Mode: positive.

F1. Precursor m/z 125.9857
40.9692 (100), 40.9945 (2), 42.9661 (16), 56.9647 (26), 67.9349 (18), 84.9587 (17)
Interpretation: Reads as inorganic or metal-containing ion. Confidence 0.80. Eluted at 7.5 min.

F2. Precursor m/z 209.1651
41.0387 (9, C3H5+), 42.0332 (6, C2H4N+), 68.0492 (18, C4H6N+), 80.0487 (12, C5H6N+), 82.0651 (7, C5H8N+), 95.0605 (23, C5H7N2+), 109.0757 (11, C6H9N2+), 123.0554 (62, C6H7N2O+ loss of C6H14), 123.0914 (6, C7H11N2+ loss of C5H10O), 124.0629 (19, C6H8N2O+•), 136.0623 (6), 137.0705 (100, C7H9N2O+ loss of C5H12), 138.0792 (14, C7H10N2O+•), 151.0868 (21, C8H11N2O+ loss of C4H10)
Interpretation: Likely formula C12H20N2O ([M+H]+, ion C12H21N2O+). Confidence 0.85. Eluted at 7.5 min.
Possible structures for C12H20N2O [M+H]+ (probability): Flavacol, CC(C)Cc1cnc(CC(C)C)c(=O)[nH]1 0.23; Deoxyaspergillic acid, CCC(C)c1cnc(CC(C)C)c(=O)[nH]1 0.05; something else 0.72

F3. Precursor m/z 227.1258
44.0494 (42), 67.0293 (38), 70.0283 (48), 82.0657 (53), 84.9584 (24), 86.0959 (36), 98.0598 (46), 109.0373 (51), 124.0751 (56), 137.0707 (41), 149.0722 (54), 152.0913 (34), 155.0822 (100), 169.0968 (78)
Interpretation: By mass alone: 86.0959 C5H12N+, 82.0657 C5H8N+, 67.0293 C3H3N2+, 44.0494 C2H6N+. Eluted at 7.5 min.

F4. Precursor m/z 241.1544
81.0442 (2, C4H5N2+), 86.0963 (1, C5H12N+), 109.0393 (2, C5H5N2O+), 125.1067 (2, C7H13N2+), 137.0704 (2, C7H9N2O+), 151.0869 (3, C8H11N2O+ loss of C4H10O2), 152.0945 (6, C8H12N2O+•), 154.1586 (10, C10H20N+ loss of C2HNO3), 169.0969 (16, C8H13N2O2+ loss of C4H8O), 181.1685 (5), 206.1411 (6, C12H18N2O+•), 213.1957 (28), 223.1445 (9, C12H19N2O2+ loss of H2O), 241.1545 (100, C12H21N2O3+ precursor)
Interpretation: Ion formula probably C12H21N2O3+. Confidence 0.62. Eluted at 7.6 min.
Possible structures for C12H20N2O3 [M+H]+ (probability): Neohydroxyaspergillic Acid, CC(C)Cc1ncc(C(O)C(C)C)n(O)c1=O 0.11; CCC(C)(O)c1cnc(CC(C)C)c(=O)n1O 0.07; something else 0.82

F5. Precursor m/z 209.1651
41.0379 (9, C3H5+), 68.0494 (20, C4H6N+), 69.0331 (6, C4H5O+), 69.0564 (8), 80.0496 (6, C5H6N+), 95.0603 (41, C5H7N2+), 108.0689 (12, C6H8N2+•), 123.0545 (6, C6H7N2O+ loss of C6H14), 123.0917 (23, C7H11N2+ loss of C5H10O), 136.0629 (40), 137.0706 (11, C7H9N2O+ loss of C5H12), 150.0788 (9), 151.0868 (100, C8H11N2O+ loss of C4H10), 165.1022 (14, C9H13N2O+ loss of C3H8)
Interpretation: Likely formula C12H20N2O ([M+H]+, ion C12H21N2O+). Likely class: Diazines. Confidence 0.77. Eluted at 7.6 min.
Possible structures for C12H20N2O [M+H]+ (probability): 5-Isobutyl-2-isopropyl-3-methoxypyrazine, COc1nc(CC(C)C)cnc1C(C)C 0.13; Deoxyaspergillic acid, CCC(C)c1cnc(CC(C)C)c(=O)[nH]1 0.08; 5-sec-Butyl-2-isopropyl-3-methoxypyrazine, CCC(C)c1cnc(C(C)C)c(OC)n1 0.08; 3,6-Di-sec-butyl-2(1H)-pyrazinone, CCC(C)c1cnc(C(C)CC)c(=O)[nH]1 0.07; something else 0.64

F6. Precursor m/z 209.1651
41.0381 (7, C3H5+), 68.0494 (12, C4H6N+), 69.0571 (8), 82.0650 (3), 95.0603 (43, C5H7N2+), 108.0684 (9), 123.0548 (3), 123.0916 (23, C7H11N2+ loss of C5H10O), 136.0630 (40), 137.0707 (4), 150.0788 (9), 151.0866 (100, C8H11N2O+ loss of C4H10), 165.1021 (10, C9H13N2O+ loss of C3H8), 179.1175 (4, C10H15N2O+ loss of C2H6)
Interpretation: Likely formula C12H20N2O ([M+H]+, ion C12H21N2O+). Likely class: Diazines. Confidence 0.78. Eluted at 7.7 min.
Possible structures for C12H20N2O [M+H]+ (probability): 5-Isobutyl-2-isopropyl-3-methoxypyrazine, COc1nc(CC(C)C)cnc1C(C)C 0.13; Deoxyaspergillic acid, CCC(C)c1cnc(CC(C)C)c(=O)[nH]1 0.08; 5-sec-Butyl-2-isopropyl-3-methoxypyrazine, CCC(C)c1cnc(C(C)C)c(OC)n1 0.08; 3,6-Di-sec-butyl-2(1H)-pyrazinone, CCC(C)c1cnc(C(C)CC)c(=O)[nH]1 0.07; something else 0.64

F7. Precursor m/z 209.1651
41.0382 (7, C3H5+), 68.0494 (14, C4H6N+), 69.0333 (4, C4H5O+), 69.0574 (7), 95.0605 (45, C5H7N2+), 108.0690 (8), 123.0551 (4), 123.0919 (25, C7H11N2+ loss of C5H10O), 136.0632 (40), 137.0709 (4), 150.0787 (9), 151.0869 (100, C8H11N2O+ loss of C4H10), 165.1025 (11, C9H13N2O+ loss of C3H8), 179.1183 (5, C10H15N2O+ loss of C2H6)
Interpretation: Likely formula C12H20N2O ([M+H]+, ion C12H21N2O+). Likely class: Diazines. Confidence 0.78. Eluted at 7.7 min.
Possible structures for C12H20N2O [M+H]+ (probability): 5-Isobutyl-2-isopropyl-3-methoxypyrazine, COc1nc(CC(C)C)cnc1C(C)C 0.13; Deoxyaspergillic acid, CCC(C)c1cnc(CC(C)C)c(=O)[nH]1 0.08; 5-sec-Butyl-2-isopropyl-3-methoxypyrazine, CCC(C)c1cnc(C(C)C)c(OC)n1 0.08; 3,6-Di-sec-butyl-2(1H)-pyrazinone, CCC(C)c1cnc(C(C)CC)c(=O)[nH]1 0.07; something else 0.64

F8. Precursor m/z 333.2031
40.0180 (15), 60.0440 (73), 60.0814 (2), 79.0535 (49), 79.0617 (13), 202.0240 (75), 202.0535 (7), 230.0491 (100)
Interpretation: By mass alone: 79.0535 C6H7+, 60.0440 C2H6NO+, 40.0180 C2H2N+. Eluted at 7.5 min.

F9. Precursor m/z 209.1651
41.0386 (13, C3H5+), 43.0542 (9, C3H7+), 56.0494 (8, C3H6N+), 68.0495 (25, C4H6N+), 80.0494 (16, C5H6N+), 95.0608 (13, C5H7N2+), 109.0762 (18, C6H9N2+), 110.0472 (7), 123.0551 (83, C6H7N2O+ loss of C6H14), 124.0632 (30, C6H8N2O+•), 125.0703 (6, C6H9N2O+ loss of C6H12), 137.0709 (100, C7H9N2O+ loss of C5H12), 138.0786 (14, C7H10N2O+•), 151.0864 (16, C8H11N2O+ loss of C4H10)
Interpretation: Likely formula C12H20N2O ([M+H]+, ion C12H21N2O+). Confidence 0.86. Eluted at 7.5 min.
Possible structures for C12H20N2O [M+H]+ (probability): Flavacol, CC(C)Cc1cnc(CC(C)C)c(=O)[nH]1 0.23; Deoxyaspergillic acid, CCC(C)c1cnc(CC(C)C)c(=O)[nH]1 0.05; something else 0.72

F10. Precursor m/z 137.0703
41.0380 (89, C3H5+ loss of C4H4N2O), 42.0334 (91, C2H4N+ loss of C5H5NO), 50.0138 (24), 53.0385 (61, C4H5+ loss of C3H4N2O), 54.0335 (95, C3H4N+ loss of C4H5NO), 55.0411 (28), 55.9347 (44), 56.9639 (25), 65.0384 (23, C5H5+ loss of C2H4N2O), 67.0415 (46), 68.0488 (100, C4H6N+ loss of C3H3NO), 69.0574 (18), 79.0263 (33), 80.0490 (43, C5H6N+ loss of C2H3NO)
Interpretation: Composition C7H9N2O+; not identified further. This scan alone may not settle the call. Confidence 0.97. Eluted at 7.4 min.

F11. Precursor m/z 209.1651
41.0381 (4, C3H5+), 98.0955 (5, C6H12N+), 123.0550 (14, C6H7N2O+ loss of C6H14), 125.1059 (8), 137.0710 (49, C7H9N2O+ loss of C5H12), 138.0796 (13), 151.0867 (38, C8H11N2O+ loss of C4H10), 165.1010 (7, C9H13N2O+ loss of C3H8), 166.1100 (20, C9H14N2O+•), 167.1178 (100, C9H15N2O+ loss of C3H6), 179.1182 (6, C10H15N2O+ loss of C2H6), 180.1257 (32, C10H16N2O+•), 194.1417 (11, C11H18N2O+•), 209.1647 (86, C12H21N2O+ precursor)
Interpretation: Tentatively Deoxyaspergillic acid, CCC(C)c1cnc(CC(C)C)c(=O)[nH]1 or a related isomer (C12H20N2O, [M+H]+). Likely class: Diazines. Confidence 0.51. Eluted at 7.5 min.
Possible structures for C12H20N2O [M+H]+ (probability): Deoxyaspergillic acid, CCC(C)c1cnc(CC(C)C)c(=O)[nH]1 0.41; 5-sec-Butyl-2-isopropyl-3-methoxypyrazine, CCC(C)c1cnc(C(C)C)c(OC)n1 0.11; 5-Isobutyl-2-isopropyl-3-methoxypyrazine, COc1nc(CC(C)C)cnc1C(C)C 0.10; 3,6-Di-sec-butyl-2(1H)-pyrazinone, CCC(C)c1cnc(C(C)CC)c(=O)[nH]1 0.05; something else 0.33

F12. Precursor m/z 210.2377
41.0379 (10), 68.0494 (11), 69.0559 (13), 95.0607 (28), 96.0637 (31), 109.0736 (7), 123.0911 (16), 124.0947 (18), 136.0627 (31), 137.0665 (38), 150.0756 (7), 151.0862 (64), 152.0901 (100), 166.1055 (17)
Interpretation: Unknown. Eluted at 7.7 min.

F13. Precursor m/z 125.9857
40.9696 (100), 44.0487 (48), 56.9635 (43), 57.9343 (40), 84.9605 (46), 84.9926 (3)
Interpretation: Reads as inorganic or metal-containing ion. Confidence 0.80. Eluted at 7.6 min.

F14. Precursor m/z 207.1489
40.9688 (37), 66.0442 (23), 68.0492 (52, C4H6N+), 77.0380 (58, C6H5+), 79.0536 (56, C6H7+), 80.0492 (88, C5H6N+), 81.0445 (33, C4H5N2+), 81.0573 (100), 82.0662 (20), 96.0792 (17), 104.0502 (19, C7H6N+), 110.0479 (22, C5H6N2O+•), 122.0832 (22, C7H10N2+•), 149.0706 (38, C8H9N2O+ loss of C4H10)
Interpretation: Likely formula C12H18N2O ([M+H]+, ion C12H19N2O+). Confidence 0.83. Eluted at 7.6 min.
Possible structures for C12H18N2O [M+H]+ (probability): Monarubin A, C=C(CC)c1cnc(CC(C)C)c(=O)[nH]1 0.11; 6-[(E)-but-2-en-2-yl]-3-(2-methylpropyl)-1H-pyrazin-2-one, CC=C(C)c1cnc(CC(C)C)c(=O)[nH]1 0.07; CCCCCc1n[nH]c2c1C(=O)CCC2 (in silico) 0.03; something else 0.79

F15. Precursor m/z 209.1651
41.0381 (22, C3H5+), 42.0329 (14, C2H4N+), 68.0493 (35, C4H6N+), 82.0652 (16, C5H8N+), 95.0597 (21, C5H7N2+), 109.0769 (45), 123.0553 (38, C6H7N2O+ loss of C6H14), 123.0918 (21, C7H11N2+ loss of C5H10O), 124.0625 (13, C6H8N2O+•), 136.0629 (38), 137.0708 (100, C7H9N2O+ loss of C5H12), 138.0779 (16, C7H10N2O+•), 149.0714 (11), 151.0863 (66, C8H11N2O+ loss of C4H10)
Interpretation: Likely formula C12H20N2O ([M+H]+, ion C12H21N2O+). Likely class: Diazines. Confidence 0.76. Eluted at 7.5 min.
Possible structures for C12H20N2O [M+H]+ (probability): Deoxyaspergillic acid, CCC(C)c1cnc(CC(C)C)c(=O)[nH]1 0.08; 5-sec-Butyl-2-isopropyl-3-methoxypyrazine, CCC(C)c1cnc(C(C)C)c(OC)n1 0.03; 5-Isobutyl-2-isopropyl-3-methoxypyrazine, COc1nc(CC(C)C)cnc1C(C)C 0.03; something else 0.86

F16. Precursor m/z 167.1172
40.9691 (100), 42.0328 (31, C2H4N+), 54.0338 (31, C3H4N+), 55.0182 (15, C3H3O+), 67.0294 (15, C3H3N2+), 68.0493 (51, C4H6N+ loss of C5H9NO), 72.9370 (18), 78.0341 (23, C5H4N+ loss of C4H11NO), 79.0415 (38, C5H5N+•), 80.0491 (78, C5H6N+ loss of C4H9NO), 84.9588 (49), 109.0751 (57, C6H9N2+ loss of C3H6O), 110.0465 (38, C5H6N2O+•), 137.0705 (56, C7H9N2O+ loss of C2H6)
Interpretation: Ion formula probably C9H15N2O+. Possibly formed in the source. Confidence 0.89. Eluted at 7.4 min.

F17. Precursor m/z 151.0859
41.0380 (33, C3H5+), 42.0335 (14, C2H4N+), 53.0386 (21, C4H5+ loss of C4H6N2O), 54.0334 (53, C3H4N+ loss of C5H7NO), 67.0412 (38), 68.0490 (28, C4H6N+ loss of C4H5NO), 69.0570 (16), 80.0494 (100, C5H6N+ loss of C3H5NO), 82.0533 (19), 95.0592 (11, C5H7N2+ loss of C3H4O), 107.0600 (63, C6H7N2+ loss of C2H4O), 108.0687 (10), 121.0408 (9), 121.0752 (9, C7H9N2+ loss of CH2O)
Interpretation: Likely formula C8H10N2O ([M+H]+, ion C8H11N2O+). Confidence 0.87. Eluted at 7.6 min.

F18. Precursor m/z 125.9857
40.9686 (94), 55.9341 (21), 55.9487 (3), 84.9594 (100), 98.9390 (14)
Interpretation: Reads as inorganic or metal-containing ion. Confidence 0.80. Eluted at 7.5 min.

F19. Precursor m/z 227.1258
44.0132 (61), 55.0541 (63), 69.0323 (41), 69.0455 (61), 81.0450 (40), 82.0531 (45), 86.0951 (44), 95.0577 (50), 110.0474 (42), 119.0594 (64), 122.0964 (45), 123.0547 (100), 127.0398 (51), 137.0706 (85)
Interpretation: By mass alone: 122.0964 C8H12N+, 119.0594 C7H7N2+, 81.0450 C4H5N2+, 55.0541 C4H7+. Eluted at 7.6 min.

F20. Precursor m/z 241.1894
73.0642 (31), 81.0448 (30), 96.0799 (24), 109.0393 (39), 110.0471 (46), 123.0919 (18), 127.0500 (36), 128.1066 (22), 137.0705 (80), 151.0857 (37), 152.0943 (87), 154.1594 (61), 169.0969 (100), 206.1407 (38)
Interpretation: By mass alone: 154.1594 C10H20N+, 127.0500 C5H7N2O2+, 123.0919 C7H11N2+, 96.0799 C6H10N+, 81.0448 C4H5N2+. Formula candidates: C13H25N2O2+, score 0.13. Eluted at 7.6 min.

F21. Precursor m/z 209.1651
84.9592 (8), 123.0544 (9, C6H7N2O+ loss of C6H14), 125.1074 (20, C7H13N2+ loss of C5H8O), 136.0646 (6), 137.0705 (23, C7H9N2O+ loss of C5H12), 138.0797 (10), 151.0867 (100, C8H11N2O+ loss of C4H10), 153.1022 (9, C8H13N2O+ loss of C4H8), 165.1024 (12, C9H13N2O+ loss of C3H8), 166.1095 (17, C9H14N2O+•), 167.1178 (69, C9H15N2O+ loss of C3H6), 179.1178 (9, C10H15N2O+ loss of C2H6), 180.1249 (26, C10H16N2O+•), 209.1648 (78, C12H21N2O+ precursor)
Interpretation: Tentatively Deoxyaspergillic acid, CCC(C)c1cnc(CC(C)C)c(=O)[nH]1 or a related isomer (C12H20N2O, [M+H]+). Likely class: Diazines. Confidence 0.51. Eluted at 7.6 min.
Possible structures for C12H20N2O [M+H]+ (probability): Deoxyaspergillic acid, CCC(C)c1cnc(CC(C)C)c(=O)[nH]1 0.41; 5-sec-Butyl-2-isopropyl-3-methoxypyrazine, CCC(C)c1cnc(C(C)C)c(OC)n1 0.11; 5-Isobutyl-2-isopropyl-3-methoxypyrazine, COc1nc(CC(C)C)cnc1C(C)C 0.10; 3,6-Di-sec-butyl-2(1H)-pyrazinone, CCC(C)c1cnc(C(C)CC)c(=O)[nH]1 0.05; something else 0.33

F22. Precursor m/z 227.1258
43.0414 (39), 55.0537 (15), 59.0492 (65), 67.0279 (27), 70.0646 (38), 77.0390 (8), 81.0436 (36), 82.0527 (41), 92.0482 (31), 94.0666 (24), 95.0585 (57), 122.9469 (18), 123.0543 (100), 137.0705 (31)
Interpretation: By mass alone: 70.0646 C4H8N+, 59.0492 C3H7O+, 55.0537 C4H7+. Eluted at 7.5 min.

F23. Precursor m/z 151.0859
41.0255 (13), 41.0383 (34, C3H5+), 53.0379 (21, C4H5+ loss of C4H6N2O), 54.0334 (47, C3H4N+ loss of C5H7NO), 56.0494 (18, C3H6N+ loss of C5H5NO), 67.0412 (24), 68.0492 (25, C4H6N+ loss of C4H5NO), 69.0564 (11), 78.0337 (15, C5H4N+ loss of C3H7NO), 80.0494 (100, C5H6N+ loss of C3H5NO), 82.0528 (11), 95.0600 (10, C5H7N2+ loss of C3H4O), 107.0602 (56, C6H7N2+ loss of C2H4O), 108.0667 (14)
Interpretation: Likely formula C8H10N2O ([M+H]+, ion C8H11N2O+). Confidence 0.87. Eluted at 7.7 min.

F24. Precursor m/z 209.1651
41.0383 (9, C3H5+), 43.0537 (5, C3H7+), 68.0494 (19, C4H6N+), 80.0495 (12, C5H6N+), 95.0599 (10, C5H7N2+), 96.0683 (4), 109.0760 (18, C6H9N2+), 110.0475 (5), 123.0550 (53, C6H7N2O+ loss of C6H14), 124.0633 (17, C6H8N2O+•), 125.0708 (4, C6H9N2O+ loss of C6H12), 137.0708 (100, C7H9N2O+ loss of C5H12), 138.0789 (16, C7H10N2O+•), 151.0862 (4, C8H11N2O+ loss of C4H10)
Interpretation: Likely formula C12H20N2O ([M+H]+, ion C12H21N2O+). Likely class: Diazines. Confidence 0.78. Eluted at 7.4 min.
Possible structures for C12H20N2O [M+H]+ (probability): Deoxyaspergillic acid, CCC(C)c1cnc(CC(C)C)c(=O)[nH]1 0.08; 5-sec-Butyl-2-isopropyl-3-methoxypyrazine, CCC(C)c1cnc(C(C)C)c(OC)n1 0.03; 5-Isobutyl-2-isopropyl-3-methoxypyrazine, COc1nc(CC(C)C)cnc1C(C)C 0.03; something else 0.86

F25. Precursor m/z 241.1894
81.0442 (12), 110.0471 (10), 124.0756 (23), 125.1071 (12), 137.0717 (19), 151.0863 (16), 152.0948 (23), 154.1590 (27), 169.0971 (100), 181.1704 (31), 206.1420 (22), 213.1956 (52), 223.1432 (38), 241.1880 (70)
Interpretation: By mass alone: 154.1590 C10H20N+, 125.1071 C7H13N2+, 124.0756 C7H10NO+, 81.0442 C4H5N2+. Eluted at 7.6 min.

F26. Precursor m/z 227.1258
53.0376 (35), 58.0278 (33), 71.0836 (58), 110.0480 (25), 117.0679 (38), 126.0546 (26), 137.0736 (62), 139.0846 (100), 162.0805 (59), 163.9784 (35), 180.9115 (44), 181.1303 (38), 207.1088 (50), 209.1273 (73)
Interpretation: By mass alone: 53.0376 C4H5+. Eluted at 7.6 min.

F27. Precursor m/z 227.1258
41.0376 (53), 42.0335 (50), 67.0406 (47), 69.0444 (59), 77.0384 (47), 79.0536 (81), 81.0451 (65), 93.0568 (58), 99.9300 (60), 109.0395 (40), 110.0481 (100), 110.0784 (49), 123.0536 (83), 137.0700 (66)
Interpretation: By mass alone: 81.0451 C4H5N2+, 79.0536 C6H7+, 77.0384 C6H5+, 69.0444 C3H5N2+, 42.0335 C2H4N+. Eluted at 7.5 min.

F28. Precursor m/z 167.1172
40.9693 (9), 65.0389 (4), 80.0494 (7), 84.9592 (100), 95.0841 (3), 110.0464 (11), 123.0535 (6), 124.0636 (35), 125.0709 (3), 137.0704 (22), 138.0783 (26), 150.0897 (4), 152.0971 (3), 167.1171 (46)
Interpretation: Ion formula probably C9H15N2O+. Possibly formed in the source. Eluted at 7.4 min.

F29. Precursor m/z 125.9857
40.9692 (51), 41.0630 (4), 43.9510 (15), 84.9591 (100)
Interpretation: Reads as inorganic or metal-containing ion. Confidence 0.80. Eluted at 7.5 min.

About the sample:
Sample origin: Aspergillus section Flavi
Mass spectrometer: Agilent Quadrupole Time-of-Flight LC/MS
Study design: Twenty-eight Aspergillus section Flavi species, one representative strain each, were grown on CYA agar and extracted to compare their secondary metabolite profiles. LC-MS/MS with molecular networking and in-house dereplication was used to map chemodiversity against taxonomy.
Sample: medium: Czapek yeast agar (CYA); time: 7 days; extract: isopropanol:ethyl acetate (1:3) with 1% formic acid; material: agar culture plugs
Study: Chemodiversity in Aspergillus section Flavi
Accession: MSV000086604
